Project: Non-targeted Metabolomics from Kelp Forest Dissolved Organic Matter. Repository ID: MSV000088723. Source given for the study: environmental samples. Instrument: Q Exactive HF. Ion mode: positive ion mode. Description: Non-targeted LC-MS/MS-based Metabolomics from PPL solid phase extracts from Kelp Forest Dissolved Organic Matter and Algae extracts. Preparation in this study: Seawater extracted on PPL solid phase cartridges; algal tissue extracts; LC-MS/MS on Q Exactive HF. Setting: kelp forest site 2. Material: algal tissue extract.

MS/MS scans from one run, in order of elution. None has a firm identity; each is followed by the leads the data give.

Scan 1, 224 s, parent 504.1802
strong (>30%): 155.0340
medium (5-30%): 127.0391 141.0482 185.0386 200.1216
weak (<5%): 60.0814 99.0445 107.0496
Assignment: Formula candidates: C24H30N3O7S+ (score 0.58, explains 90%). If right, neutral C24H29N3O7S, [M+H]+. Under C24H30N3O7S+: assigned ions: 200.1216 C9H18N3S+, 155.0340 C7H7O4+, 141.0482 C6H9N2S+, 127.0391 C6H7O3+, 99.0445 C5H7O2+.

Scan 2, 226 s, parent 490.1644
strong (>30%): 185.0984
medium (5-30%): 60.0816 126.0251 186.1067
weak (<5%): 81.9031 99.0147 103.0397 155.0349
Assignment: Formula candidates: C23H28N3O7S+ (score 0.46, explains 70%).

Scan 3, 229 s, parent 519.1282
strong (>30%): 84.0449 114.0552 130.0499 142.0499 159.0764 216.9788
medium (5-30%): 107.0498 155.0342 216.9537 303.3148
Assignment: Low-mass fragments fit 159.0764 C6H11N2O3+, 155.0342 C7H7O4+, 142.0499 C6H8NO3+, 130.0499 C5H8NO3+, 114.0552 C5H8NO2+, 107.0498 C7H7O+, 84.0449 C4H6NO+.

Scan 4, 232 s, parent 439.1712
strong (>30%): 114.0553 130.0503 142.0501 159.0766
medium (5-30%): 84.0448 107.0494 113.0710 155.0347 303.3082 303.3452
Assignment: Formula candidates: C20H27N2O9+ (score 0.74, explains 86%). If right, neutral C20H26N2O9, [M+H]+. Under C20H27N2O9+: main product ions: 159.0766 C6H11N2O3+, 155.0347 C7H7O4+, 142.0501 C6H8NO3+, 130.0503 C5H8NO3+, 114.0553 C5H8NO2+, 113.0710 C5H9N2O+, 107.0494 C7H7O+, 84.0448 C4H6NO+.

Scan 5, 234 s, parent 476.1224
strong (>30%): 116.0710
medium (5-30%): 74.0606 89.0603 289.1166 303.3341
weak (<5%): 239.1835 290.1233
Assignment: Low-mass fragments fit 116.0710 C5H10NO2+, 89.0603 C4H9O2+, 74.0606 C3H8NO+.

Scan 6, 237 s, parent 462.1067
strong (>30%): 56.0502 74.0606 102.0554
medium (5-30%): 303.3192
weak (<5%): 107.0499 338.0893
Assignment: Low-mass fragments fit 102.0554 C4H8NO2+, 74.0606 C3H8NO+.

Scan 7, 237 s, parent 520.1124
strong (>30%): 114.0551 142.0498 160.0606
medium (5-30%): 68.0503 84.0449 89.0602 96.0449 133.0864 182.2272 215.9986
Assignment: Low-mass fragments fit 160.0606 C6H10NO4+, 142.0498 C6H8NO3+, 133.0864 C6H13O3+, 114.0551 C5H8NO2+, 96.0449 C5H6NO+, 89.0602 C4H9O2+, 84.0449 C4H6NO+.

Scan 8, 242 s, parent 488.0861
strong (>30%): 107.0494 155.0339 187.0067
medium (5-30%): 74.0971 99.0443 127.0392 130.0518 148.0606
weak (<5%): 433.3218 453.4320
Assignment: Low-mass fragments fit 148.0606 C5H10NO4+, 127.0392 C6H7O3+, 107.0494 C7H7O+, 99.0443 C5H7O2+, 74.0971 C4H12N+.

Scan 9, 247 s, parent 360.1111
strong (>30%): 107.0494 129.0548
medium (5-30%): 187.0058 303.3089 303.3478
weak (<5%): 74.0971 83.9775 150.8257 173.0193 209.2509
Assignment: Low-mass fragments fit 129.0548 C6H9O3+, 107.0494 C7H7O+. Formula candidates: C18H19ClN3O3+ (score 0.40, explains 66%).

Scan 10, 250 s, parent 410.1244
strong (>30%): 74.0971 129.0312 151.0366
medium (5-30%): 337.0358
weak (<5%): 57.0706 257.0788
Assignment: Low-mass fragments fit 74.0971 C4H12N+. Formula candidates: C17H25NNaO7S+ (score 0.49, explains 83%).

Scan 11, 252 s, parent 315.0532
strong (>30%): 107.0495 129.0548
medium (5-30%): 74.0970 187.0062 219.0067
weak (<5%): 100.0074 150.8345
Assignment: Low-mass fragments fit 129.0548 C6H9O3+, 107.0495 C7H7O+, 74.0970 C4H12N+. Formula candidates: C16H12ClN2O3+ (score 0.58, explains 81%). If right, neutral C16H11ClN2O3, [M+H]+.

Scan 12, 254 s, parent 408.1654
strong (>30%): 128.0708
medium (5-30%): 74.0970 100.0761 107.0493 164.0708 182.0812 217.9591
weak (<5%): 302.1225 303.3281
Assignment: Ion formula probably C20H26NO8+. Another ion of the same compound would help confirm this. (p = 0.52).
Annotated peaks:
  182.0812 C9H12NO3+
  164.0708 C9H10NO2+
  128.0708 C6H10NO2+
  107.0493 C7H7O+
  100.0761 C5H10NO+
  74.0970 C4H12N+

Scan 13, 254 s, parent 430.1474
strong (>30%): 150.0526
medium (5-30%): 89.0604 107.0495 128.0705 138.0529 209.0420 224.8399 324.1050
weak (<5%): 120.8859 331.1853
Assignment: Low-mass fragments fit 107.0495 C7H7O+, 89.0604 C4H9O2+.

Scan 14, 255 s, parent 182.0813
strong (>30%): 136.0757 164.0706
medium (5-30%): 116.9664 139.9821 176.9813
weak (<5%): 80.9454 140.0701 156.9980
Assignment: C9H12NO3+; most likely C9H11NO3 as [M+H]+. No structure assigned. (p = 0.85).
Structure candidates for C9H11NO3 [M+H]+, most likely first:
  13% Tyrosine, NC(Cc1ccc(O)cc1)C(=O)O
  87% something else
Annotated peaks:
  164.0706 C9H10NO2+ (H2O lost)
  136.0757 C8H10NO+ (CH2O2 lost)

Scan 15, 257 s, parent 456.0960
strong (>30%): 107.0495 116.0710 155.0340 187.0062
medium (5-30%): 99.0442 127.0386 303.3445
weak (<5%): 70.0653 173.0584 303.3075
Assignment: Formula candidates: C19H22NO10S+ (score 0.90, explains 75%); C22H19ClN3O6+ (score 0.09, explains 75%). Under C19H22NO10S+: fragment formulas: 187.0062 C7H7O4S+, 155.0340 C7H7O4+, 127.0386 C6H7O3+, 107.0495 C7H7O+, 99.0442 C5H7O2+.

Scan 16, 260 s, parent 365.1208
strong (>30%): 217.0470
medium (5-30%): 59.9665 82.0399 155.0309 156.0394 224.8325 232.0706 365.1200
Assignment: Ion formula probably C16H22NaO8+. Another ion of the same compound would help confirm this. (p = 0.73).
Annotated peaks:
  365.1200 precursor
  232.0706 C11H13NaO4+•
  217.0470 C10H10NaO4+

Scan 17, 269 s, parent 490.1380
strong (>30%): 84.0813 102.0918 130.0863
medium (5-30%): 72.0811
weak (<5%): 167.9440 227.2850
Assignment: Low-mass fragments fit 130.0863 C6H12NO2+, 102.0918 C5H12NO+, 84.0813 C5H10N+, 72.0811 C4H10N+. Formula candidates: C20H28NO11S+ (score 0.87, explains 88%).

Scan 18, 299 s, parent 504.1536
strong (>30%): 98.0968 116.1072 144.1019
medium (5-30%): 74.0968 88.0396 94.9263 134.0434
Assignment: Low-mass fragments fit 144.1019 C7H14NO2+, 116.1072 C6H14NO+, 98.0968 C6H12N+, 88.0396 C3H6NO2+, 74.0968 C4H12N+. Formula candidates: C21H30NO11S+ (score 0.55, explains 87%).

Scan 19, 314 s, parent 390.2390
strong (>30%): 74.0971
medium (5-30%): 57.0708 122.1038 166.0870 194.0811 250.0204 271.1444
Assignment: Ion formula probably C21H32N3O4+. (p = 0.80).
Annotated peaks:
  271.1444 C16H19N2O2+
  194.0811 C10H12NO3+
  166.0870 C9H12NO2+
  74.0971 C4H12N+
  57.0708 C4H9+

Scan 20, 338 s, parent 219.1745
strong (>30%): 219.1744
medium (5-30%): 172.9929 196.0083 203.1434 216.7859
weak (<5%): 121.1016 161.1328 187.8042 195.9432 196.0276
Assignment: Ion formula probably C15H23O+.

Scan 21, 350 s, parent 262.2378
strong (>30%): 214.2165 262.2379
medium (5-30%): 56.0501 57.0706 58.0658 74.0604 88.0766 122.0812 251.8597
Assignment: [M+H]+ of C14H31NO3; a weak lead is N,N-bis(2-hydroxyethyl)decan-1-amine oxide, CCCCCCCCCC[N+]([O-])(CCO)CCO or something close to it. (p = 0.65).
Structure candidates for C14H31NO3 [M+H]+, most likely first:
  65% N,N-bis(2-hydroxyethyl)decan-1-amine oxide, CCCCCCCCCC[N+]([O-])(CCO)CCO
  35% something else
Annotated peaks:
  262.2379 precursor
  214.2165 C13H28NO+ (CH4O2 lost)
  122.0812 C4H12NO3+
  88.0766 C4H10NO+
  74.0604 C3H8NO+
  58.0658 C3H8N+
  57.0706 C4H9+
  56.0501 C3H6N+

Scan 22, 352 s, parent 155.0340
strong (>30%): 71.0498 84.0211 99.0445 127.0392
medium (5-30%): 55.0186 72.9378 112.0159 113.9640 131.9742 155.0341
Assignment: C7H7O4+; most likely C7H6O4 as [M+H]+. No structure assigned. (p = 0.86).
Structure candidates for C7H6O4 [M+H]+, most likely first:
  7% 2-(3-methoxy-5-oxofuran-2-ylidene)acetaldehyde, COC1=CC(=O)OC1=CC=O
  7% COc1cc(C=O)oc1C=O (in silico)
  6% 5-methoxy-4-oxopyran-2-carbaldehyde, COc1coc(C=O)cc1=O
  80% something else
Annotated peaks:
  155.0341 precursor
  127.0392 C6H7O3+ (CO lost)
  99.0445 C5H7O2+ (C2O2 lost)
  71.0498 C4H7O+ (C3O3 lost)
  55.0186 C3H3O+

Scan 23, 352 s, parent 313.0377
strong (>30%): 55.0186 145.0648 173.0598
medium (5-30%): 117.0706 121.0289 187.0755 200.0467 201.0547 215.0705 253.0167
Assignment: Ion formula probably C13H13O7S+. (p = 0.82).
Annotated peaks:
  253.0167 C11H9O5S+ (C2H4O2 lost)
  215.0705 C13H11O3+ (H2O4S lost)
  201.0547 C12H9O3+
  187.0755 C12H11O2+
  173.0598 C11H9O2+
  145.0648 C10H9O+
  121.0289 C7H5O2+
  117.0706 C9H9+
  55.0186 C3H3O+

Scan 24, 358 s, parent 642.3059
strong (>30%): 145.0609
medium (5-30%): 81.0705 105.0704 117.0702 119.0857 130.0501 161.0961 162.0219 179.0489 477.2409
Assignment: Low-mass fragments fit 161.0961 C11H13O+, 145.0609 C5H9N2O3+, 130.0501 C5H8NO3+, 119.0857 C9H11+, 117.0702 C9H9+, 105.0704 C8H9+, 81.0705 C6H9+. Formula candidates: C30H48N3O10S+ (score 0.17, explains 91%).

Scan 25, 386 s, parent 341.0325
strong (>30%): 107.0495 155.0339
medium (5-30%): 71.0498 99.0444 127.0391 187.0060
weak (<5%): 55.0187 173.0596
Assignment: Ion formula probably C14H13O8S+. (p = 0.65).
Structure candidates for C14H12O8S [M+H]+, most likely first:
  7% O=C(O)c1cc(CCc2ccc(OS(=O)(=O)O)cc2)cc(=O)o1 (in silico)
  4% O=C(Cc1ccc(OS(=O)(=O)O)cc1)c1c(O)cc(O)cc1O (in silico)
  89% something else
Annotated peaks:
  187.0060 C7H7O4S+
  155.0339 C7H7O4+
  127.0391 C6H7O3+
  107.0495 C7H7O+
  99.0444 C5H7O2+
  71.0498 C4H7O+

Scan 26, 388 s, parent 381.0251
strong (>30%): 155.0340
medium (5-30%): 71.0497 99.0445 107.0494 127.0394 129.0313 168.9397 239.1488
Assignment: Ion formula probably C14H14NaO9S+. Another ion of the same compound would help confirm this. (p = 0.78).
Annotated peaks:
  155.0340 C7H7O4+
  129.0313 C7H6NaO+
  127.0394 C6H7O3+
  107.0494 C7H7O+
  99.0445 C5H7O2+
  71.0497 C4H7O+

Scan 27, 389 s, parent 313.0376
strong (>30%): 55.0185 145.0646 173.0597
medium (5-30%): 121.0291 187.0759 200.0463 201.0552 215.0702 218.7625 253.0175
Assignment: Ion formula probably C13H13O7S+. (p = 0.82).
Annotated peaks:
  253.0175 C11H9O5S+ (C2H4O2 lost)
  215.0702 C13H11O3+ (H2O4S lost)
  201.0552 C12H9O3+
  187.0759 C12H11O2+
  173.0597 C11H9O2+
  145.0646 C10H9O+
  121.0291 C7H5O2+
  55.0185 C3H3O+

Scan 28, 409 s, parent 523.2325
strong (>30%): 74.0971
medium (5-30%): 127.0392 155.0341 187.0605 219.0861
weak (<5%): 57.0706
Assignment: Low-mass fragments fit 155.0341 C7H7O4+, 127.0392 C6H7O3+, 74.0971 C4H12N+.

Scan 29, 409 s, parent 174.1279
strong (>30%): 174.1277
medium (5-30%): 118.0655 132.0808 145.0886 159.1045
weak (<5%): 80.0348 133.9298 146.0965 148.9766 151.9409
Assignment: [M+H]+ of C12H15N; probably 2,2,4-Trimethyl-1,2-dihydroquinoline, CC1=CC(C)(C)Nc2ccccc21 or a near isomer. (p = 0.82).
Structure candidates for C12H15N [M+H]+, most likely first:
  43% 2,2,4-Trimethyl-1,2-dihydroquinoline, CC1=CC(C)(C)Nc2ccccc21
  57% something else
Annotated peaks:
  174.1277 precursor
  159.1045 C11H13N+•
  146.0965 C10H12N+ (C2H4 lost)
  145.0886 C10H11N+•
  132.0808 C9H10N+ (C3H6 lost)
  118.0655 C8H8N+ (C4H8 lost)

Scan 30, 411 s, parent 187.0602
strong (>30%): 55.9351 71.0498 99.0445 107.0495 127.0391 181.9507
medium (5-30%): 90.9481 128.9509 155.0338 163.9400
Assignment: C8H11O5+; most likely C8H10O5 as [M+H]+. No structure assigned. (p = 0.83).
Structure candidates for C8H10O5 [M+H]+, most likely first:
  7% COC1=CC(=O)C(OC)(OC)C1=O (in silico)
  3% methyl 4-methoxy-2-methyl-5-oxo-2H-furan-3-carboxylate, COC(=O)C1=C(OC)C(=O)OC1C
  90% something else
Annotated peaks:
  155.0338 C7H7O4+ (CH4O lost)
  127.0391 C6H7O3+ (C2H4O2 lost)
  107.0495 C7H7O+ (CH4O4 lost)
  99.0445 C5H7O2+ (C3H4O3 lost)
  71.0498 C4H7O+
